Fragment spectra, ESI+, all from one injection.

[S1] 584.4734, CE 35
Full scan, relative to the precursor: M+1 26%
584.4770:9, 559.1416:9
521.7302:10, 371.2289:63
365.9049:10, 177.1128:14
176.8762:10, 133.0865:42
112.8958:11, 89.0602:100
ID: Ion C30H66NO9+, likely [M+NH4]+ of C30H62O9; structure open. This scan alone may not settle the call. Retention time: 1179 s.
Candidates for C30H62O9 [M+NH4]+, with the chance of each: CCCCCCCCCCCCCCOCCOCCOCCOCCOCCOCCOCCOCCO 0.32; other 0.68

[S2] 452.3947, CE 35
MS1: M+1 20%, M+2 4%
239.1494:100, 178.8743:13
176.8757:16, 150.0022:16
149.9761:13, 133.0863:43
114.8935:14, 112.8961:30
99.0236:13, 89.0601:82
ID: Ion C24H54NO6+, likely [M+NH4]+ of C24H50O6; structure open. Retention time: 1179 s.
Candidates for C24H50O6 [M+NH4]+, with the chance of each: CCCCCCCCCCCCCCOCCOCCOCCOCCOCCO 0.37; CCCCCCCCCCC(C)CCOCCOCCOCCOCCOCCO (in silico) 0.03; CCCCCCCCCCCCC(C)OCCOCCOCCOCCOCCO (in silico) 0.03; other 0.57

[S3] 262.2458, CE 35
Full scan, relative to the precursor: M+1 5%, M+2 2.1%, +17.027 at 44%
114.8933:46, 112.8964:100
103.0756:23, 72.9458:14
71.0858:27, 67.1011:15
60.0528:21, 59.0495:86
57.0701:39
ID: Ion formula C15H33O3+; adduct and structure open. What was isolated is the M+1 isotope of that ion. Retention time: 1164 s.

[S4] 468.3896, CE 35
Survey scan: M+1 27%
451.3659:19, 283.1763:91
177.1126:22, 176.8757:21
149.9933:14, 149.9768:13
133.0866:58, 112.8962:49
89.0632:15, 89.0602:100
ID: Neutral losses: NH3 to 451.3659. Tentatively Hexaethylene glycol monododecyl ether, CCCCCCCCCCCCOCCOCCOCCOCCOCCOCCO or a related isomer (C24H50O7, [M+NH4]+). Retention time: 1177 s.
Candidates for C24H50O7 [M+NH4]+, with the chance of each: Hexaethylene glycol monododecyl ether, CCCCCCCCCCCCOCCOCCOCCOCCOCCOCCO 0.35; CCCCCCCCCCCCC(O)COCCOCCOCCOCCOCCO 0.04; other 0.61

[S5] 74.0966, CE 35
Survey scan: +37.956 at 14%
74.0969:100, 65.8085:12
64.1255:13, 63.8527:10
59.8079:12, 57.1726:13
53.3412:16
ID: Ion formula probably C4H12N+. This scan alone may not settle the call. Retention time: 1171 s.

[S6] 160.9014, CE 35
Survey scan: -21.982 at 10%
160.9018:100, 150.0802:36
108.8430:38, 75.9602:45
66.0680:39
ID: Reads as inorganic or metal-containing ion. This scan alone may not settle the call. Retention time: 1164 s.

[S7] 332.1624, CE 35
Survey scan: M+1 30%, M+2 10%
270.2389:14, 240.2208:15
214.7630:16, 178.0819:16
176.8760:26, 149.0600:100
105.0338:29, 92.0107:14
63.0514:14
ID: Tentative formulas, best first: C15H27NO5P+, score 0.51. Top candidate: [M+H]+ of C15H26NO5P. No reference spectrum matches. Retention time: 1173 s.

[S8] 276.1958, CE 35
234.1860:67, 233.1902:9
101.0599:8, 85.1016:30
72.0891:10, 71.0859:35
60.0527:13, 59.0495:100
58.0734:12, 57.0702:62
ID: Neutral losses: C2H2O to 234.1860. Peaks explained: 234.1860 C15H24NO+, 59.0495 C3H7O+, 57.0702 C4H9+. Ion C17H26NO2+, likely [M+H]+ of C17H25NO2; structure open. The spectrum may be mixed. Retention time: 1174 s.

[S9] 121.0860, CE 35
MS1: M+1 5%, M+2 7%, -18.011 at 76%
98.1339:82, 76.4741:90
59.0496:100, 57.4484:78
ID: Ion formula C5H13O3+; adduct and structure open. This scan alone may not settle the call. Much of the strong signal is not assigned to this ion. Retention time: 1165 s.

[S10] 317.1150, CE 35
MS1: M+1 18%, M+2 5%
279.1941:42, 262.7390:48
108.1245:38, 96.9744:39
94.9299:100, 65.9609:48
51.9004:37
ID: Ion formula C16H22KO4+; adduct and structure open. This ion alone may not settle the call. Much of the strong signal is not assigned to this ion. Retention time: 1178 s.

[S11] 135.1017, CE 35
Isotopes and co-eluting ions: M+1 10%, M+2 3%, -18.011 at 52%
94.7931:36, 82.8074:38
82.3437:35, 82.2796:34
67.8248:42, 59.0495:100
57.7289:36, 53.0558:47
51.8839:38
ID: Ion formula C6H15O3+; adduct and structure open. This scan alone may not settle the call. Much of the strong signal is not assigned to this ion. Retention time: 1169 s.

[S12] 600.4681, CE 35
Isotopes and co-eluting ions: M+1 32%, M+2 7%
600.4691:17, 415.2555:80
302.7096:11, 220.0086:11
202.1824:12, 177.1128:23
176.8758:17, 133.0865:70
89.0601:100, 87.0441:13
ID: [M+NH4]+ of C30H62O10; probably Polidocanol, CCCCCCCCCCCCOCCOCCOCCOCCOCCOCCOCCOCCOCCO or a near isomer. Likely class: Organooxygen compounds. Retention time: 1177 s.
Candidates for C30H62O10 [M+NH4]+, with the chance of each: Polidocanol, CCCCCCCCCCCCOCCOCCOCCOCCOCCOCCOCCOCCOCCO 0.81; other 0.19

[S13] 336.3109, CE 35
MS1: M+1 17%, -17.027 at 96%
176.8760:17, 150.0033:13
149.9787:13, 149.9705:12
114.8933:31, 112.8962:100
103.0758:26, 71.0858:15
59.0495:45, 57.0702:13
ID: Fragments: 103.0758 C5H11O2+, 71.0858 C5H11+, 59.0495 C3H7O+. Ion formula probably C18H42NO4+. Much of the strong signal is not assigned to this ion. Retention time: 1172 s.

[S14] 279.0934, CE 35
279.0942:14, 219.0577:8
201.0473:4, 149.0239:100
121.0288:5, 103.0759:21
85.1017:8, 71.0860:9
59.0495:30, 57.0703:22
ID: Ion formula probably C18H16OP+. Much of the strong signal is not assigned to this ion. The spectrum may be mixed. Retention time: 1171 s.

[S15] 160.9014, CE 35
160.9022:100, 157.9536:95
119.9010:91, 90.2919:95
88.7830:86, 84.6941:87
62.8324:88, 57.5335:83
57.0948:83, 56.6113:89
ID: Reads as inorganic or metal-containing ion. This scan alone may not settle the call. Retention time: 1169 s.

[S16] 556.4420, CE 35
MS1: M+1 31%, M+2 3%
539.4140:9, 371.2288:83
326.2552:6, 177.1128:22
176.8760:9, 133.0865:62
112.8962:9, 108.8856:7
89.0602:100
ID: [M+NH4]+ of C28H58O9; probably Octaethylene glycol monododecyl ether, CCCCCCCCCCCCOCCOCCOCCOCCOCCOCCOCCOCCO or a near isomer. Likely class: Organooxygen compounds. Retention time: 1177 s.
Candidates for C28H58O9 [M+NH4]+, with the chance of each: Octaethylene glycol monododecyl ether, CCCCCCCCCCCCOCCOCCOCCOCCOCCOCCOCCOCCO 0.74; other 0.26

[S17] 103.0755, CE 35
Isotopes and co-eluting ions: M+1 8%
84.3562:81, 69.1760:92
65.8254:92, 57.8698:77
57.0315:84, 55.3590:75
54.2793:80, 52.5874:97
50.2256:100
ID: Ion formula C5H11O2+; adduct and structure open. This scan alone may not settle the call. Much of the strong signal is not assigned to this ion. Retention time: 1173 s.

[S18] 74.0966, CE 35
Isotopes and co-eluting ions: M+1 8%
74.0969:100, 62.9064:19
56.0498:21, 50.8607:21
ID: Ion formula C4H12N+; adduct and structure open. This scan alone may not settle the call. Retention time: 1166 s.

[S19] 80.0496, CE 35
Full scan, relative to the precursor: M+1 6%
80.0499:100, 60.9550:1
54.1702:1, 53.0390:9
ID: Neutral losses: HCN to 53.0390. Ion formula C5H6N+; adduct and structure open. This scan alone may not settle the call. Retention time: 1178 s.

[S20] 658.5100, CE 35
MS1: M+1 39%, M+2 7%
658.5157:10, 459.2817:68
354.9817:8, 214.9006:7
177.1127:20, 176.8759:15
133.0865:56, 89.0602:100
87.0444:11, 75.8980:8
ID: Ion C33H72NO11+, likely [M+NH4]+ of C33H68O11; structure open. Likely class: Organooxygen compounds. Retention time: 1176 s.
Candidates for C33H68O11 [M+NH4]+, with the chance of each: C13-Alcohol-10-ethoxylate, CCCCCCCCCCCCCOCCOCCOCCOCCOCCOCCOCCOCCOCCOCCO 0.23; CCCCCCCCCCCC(C)OCCOCCOCCOCCOCCOCCOCCOCCOCCOCCO 0.20; CC(C)CCCCCCCCCCOCCOCCOCCOCCOCCOCCOCCOCCOCCOCCO 0.05; other 0.52

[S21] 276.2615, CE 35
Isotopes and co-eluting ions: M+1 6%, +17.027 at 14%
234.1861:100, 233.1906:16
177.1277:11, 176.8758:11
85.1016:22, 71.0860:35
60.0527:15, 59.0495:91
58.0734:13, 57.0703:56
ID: Ion C16H35O3+, likely [M+H]+ of C16H34O3; structure open. What was isolated is the M+1 isotope of that ion. Retention time: 1172 s.

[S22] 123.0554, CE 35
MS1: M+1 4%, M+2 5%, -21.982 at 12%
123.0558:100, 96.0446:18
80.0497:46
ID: Neutral losses: HCN to 96.0446, HNCO to 80.0497. Tentatively Nicotinamide, NC(=O)c1cccnc1 or a related isomer (C6H6N2O, [M+H]+). Likely class: Pyridines and derivatives. Retention time: 1168 s.
Candidates for C6H6N2O [M+H]+, with the chance of each: Nicotinamide, NC(=O)c1cccnc1 0.44; Isonicotinamide, NC(=O)c1ccncc1 0.08; other 0.48

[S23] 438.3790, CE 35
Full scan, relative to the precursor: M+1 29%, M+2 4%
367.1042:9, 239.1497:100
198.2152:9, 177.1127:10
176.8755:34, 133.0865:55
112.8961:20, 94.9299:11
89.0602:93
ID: Ion C23H52NO6+, likely [M+NH4]+ of C23H48O6; structure open. Likely class: Organooxygen compounds. Retention time: 1178 s.
Candidates for C23H48O6 [M+NH4]+, with the chance of each: 2-[2-[2-[2-(2-tridecoxyethoxy)ethoxy]ethoxy]ethoxy]ethanol, CCCCCCCCCCCCCOCCOCCOCCOCCOCCO 0.15; CCCCCCCCCCCC(C)OCCOCCOCCOCCOCCO (in silico) 0.05; other 0.80

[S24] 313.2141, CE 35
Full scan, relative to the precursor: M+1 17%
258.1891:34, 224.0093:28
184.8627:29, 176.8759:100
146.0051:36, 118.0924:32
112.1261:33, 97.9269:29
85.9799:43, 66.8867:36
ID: Ion formula C16H34KO3+; adduct and structure open. This ion alone may not settle the call. Much of the strong signal is not assigned to this ion. Retention time: 1164 s.

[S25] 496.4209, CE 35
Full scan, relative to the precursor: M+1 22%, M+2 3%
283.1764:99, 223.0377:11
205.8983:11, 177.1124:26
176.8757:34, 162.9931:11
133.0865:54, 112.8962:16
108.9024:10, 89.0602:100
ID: Ion formula probably C26H58NO7+. The call may need more than this one scan. Retention time: 1179 s.
Candidates for C26H54O7 [M+NH4]+, with the chance of each: 3,6,9,12,15,18-Hexaoxadotriacontan-1-ol, CCCCCCCCCCCCCCOCCOCCOCCOCCOCCOCCO 0.27; other 0.73

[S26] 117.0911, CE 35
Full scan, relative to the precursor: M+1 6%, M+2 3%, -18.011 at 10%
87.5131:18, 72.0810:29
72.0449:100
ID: Ion C6H13O2+, likely [M+H]+ of C6H12O2; structure open. Much of the strong signal is not assigned to this ion. Retention time: 1171 s.

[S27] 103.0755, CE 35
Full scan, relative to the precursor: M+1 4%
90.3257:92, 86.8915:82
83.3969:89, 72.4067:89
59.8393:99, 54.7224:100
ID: Ion formula probably C5H11O2+. This scan alone may not settle the call. Much of the strong signal is not assigned to this ion. Retention time: 1168 s.

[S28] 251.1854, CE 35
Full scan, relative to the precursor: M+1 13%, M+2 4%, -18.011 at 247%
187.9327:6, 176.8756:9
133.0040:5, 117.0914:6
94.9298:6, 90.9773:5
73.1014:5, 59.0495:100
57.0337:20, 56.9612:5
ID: [M+H]+ of C12H26O5; best candidate, uncertain: Tetrapropylene glycol, CC(O)COC(C)COC(C)COC(C)CO. Retention time: 1166 s.
Candidates for C12H26O5 [M+H]+, with the chance of each: Tetrapropylene glycol, CC(O)COC(C)COC(C)COC(C)CO 0.52; CC(O)COC(C)COCC(C)OCC(C)O 0.06; 1-[2-[2-(2-hydroxypropoxy)propoxy]propoxy]propan-2-ol, CC(O)COCC(C)OCC(C)OCC(C)O 0.05; CC(O)COCC(C)OC(C)COCC(C)O 0.05; 3-[3-[3-(3-hydroxypropoxy)propoxy]propoxy]propan-1-ol, OCCCOCCCOCCCOCCCO 0.05; other 0.27

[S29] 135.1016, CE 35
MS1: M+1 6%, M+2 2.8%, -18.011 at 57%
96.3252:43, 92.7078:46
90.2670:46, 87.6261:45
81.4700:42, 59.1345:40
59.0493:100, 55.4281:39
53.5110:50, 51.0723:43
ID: Ion formula C6H15O3+; adduct and structure open. This scan alone may not settle the call. Much of the strong signal is not assigned to this ion. Retention time: 1174 s.

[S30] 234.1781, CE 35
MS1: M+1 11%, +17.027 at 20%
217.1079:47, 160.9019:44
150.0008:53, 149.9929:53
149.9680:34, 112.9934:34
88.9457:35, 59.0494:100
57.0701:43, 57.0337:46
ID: Ion formula C12H25O4+; adduct and structure open. What was isolated is the M+1 isotope of that ion. Retention time: 1165 s.

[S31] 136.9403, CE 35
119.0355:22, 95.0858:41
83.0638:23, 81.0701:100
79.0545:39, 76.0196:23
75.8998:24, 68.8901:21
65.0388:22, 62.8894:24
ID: No formula scored well. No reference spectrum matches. The spectrum may be mixed. Retention time: 1165 s.

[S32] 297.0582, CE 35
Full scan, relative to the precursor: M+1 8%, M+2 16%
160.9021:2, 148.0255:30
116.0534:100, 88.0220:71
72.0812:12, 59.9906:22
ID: Ion formula probably C9H17N2O5S2+. Likely class: Organonitrogen compounds. Retention time: 1178 s.

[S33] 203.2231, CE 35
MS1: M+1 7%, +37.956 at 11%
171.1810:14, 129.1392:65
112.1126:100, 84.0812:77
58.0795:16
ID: Main product ions: 129.1392 C7H17N2+, 84.0812 C5H10N+. Ion C10H27N4+, likely [M+H]+ of C10H26N4; structure open. Likely class: Organonitrogen compounds. Retention time: 1173 s.
Candidates for C10H26N4 [M+H]+, with the chance of each: Spermine, NCCCNCCCCNCCCN 0.30; Thermospermine, NCCCCNCCCNCCCN 0.17; other 0.53

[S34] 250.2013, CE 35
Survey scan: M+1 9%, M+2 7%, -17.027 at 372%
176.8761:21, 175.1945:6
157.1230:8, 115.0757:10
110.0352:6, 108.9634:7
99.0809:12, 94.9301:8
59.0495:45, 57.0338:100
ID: Ion formula probably C12H28NO4+. Retention time: 1175 s.
Candidates for C12H24O4 [M+NH4]+, with the chance of each: C=CCOCC(C)OCC(C)OCC(C)O 0.31; 2-[2-(2-prop-2-enoxypropoxy)propoxy]propan-1-ol, C=CCOC(C)COC(C)COC(C)CO 0.05; other 0.64

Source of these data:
Organism or sample type: Vibrio cholerae
MS platform: Thermo Fusion Orbitrap
Method: hilic pos
Material: bacterial cells
Strain: N16961 background
This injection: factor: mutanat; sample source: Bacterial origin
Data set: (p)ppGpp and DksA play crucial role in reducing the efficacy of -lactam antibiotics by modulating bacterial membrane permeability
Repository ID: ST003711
